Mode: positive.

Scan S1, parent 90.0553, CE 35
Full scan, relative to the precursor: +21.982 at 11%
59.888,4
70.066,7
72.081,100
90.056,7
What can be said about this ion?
Composition C3H8NO2+; not identified further. This scan alone may not settle the call. Some main peaks are unassigned, so the spectrum may be mixed. Retention time: 6.7 min.

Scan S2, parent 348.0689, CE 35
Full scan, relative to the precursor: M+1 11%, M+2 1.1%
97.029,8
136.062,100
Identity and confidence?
[M+H]+ of C10H14N5O7P; a weak lead is adenosine 5'-monophosphate, Nc1ncnc2c1ncn2C1OC(COP(=O)(O)O)C(O)C1O or something close to it. Retention time: 7.0 min.
Peak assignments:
- 97.029 C5H5O2+
- 136.062 C5H6N5+
Chance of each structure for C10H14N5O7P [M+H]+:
- adenosine 5'-monophosphate, Nc1ncnc2c1ncn2C1OC(COP(=O)(O)O)C(O)C1O: 0.44
- 2'-Adenylic acid, Nc1ncnc2c1ncn2C1OC(CO)C(O)C1OP(=O)(O)O: 0.11
- 7-(5-O-phosphono-ribofuranosyl)-7H-purin-2-amine, N=c1nc2ncn(C3OC(COP(=O)(O)O)C(O)C3O)c2c[nH]1: 0.04
- 3'-AMP, Nc1ncnc2c1ncn2C1OC(CO)C(OP(=O)(O)O)C1O: 0.04
- not listed: 0.37

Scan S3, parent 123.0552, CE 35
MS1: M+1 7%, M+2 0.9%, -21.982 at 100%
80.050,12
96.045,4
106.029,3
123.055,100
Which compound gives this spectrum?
Tentatively Nicotinamide, NC(=O)c1cccnc1 (C6H6N2O, [M+H]+). Class: Pyridines and derivatives. Retention time: 6.8 min.
Peak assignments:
- 80.050 C5H6N+ (loss of HNCO)
- 96.045 C5H6NO+ (loss of HCN)
- 106.029 C6H4NO+ (loss of NH3)
- 123.055 C6H7N2O+ precursor
Chance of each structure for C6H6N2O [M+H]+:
- Nicotinamide, NC(=O)c1cccnc1: 0.54
- not listed: 0.46

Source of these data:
Species: Mus musculus
Mass spectrometer: Thermo Q Exactive Orbitrap
Run details: genotype: Akita (diabetic dam); material: placenta; method: HILIC, polarity switching, 13C-glucose tracing; chromatography: HILIC; SeQuant ZIC-HILIC (150 x 2.1mm,5um)
Study: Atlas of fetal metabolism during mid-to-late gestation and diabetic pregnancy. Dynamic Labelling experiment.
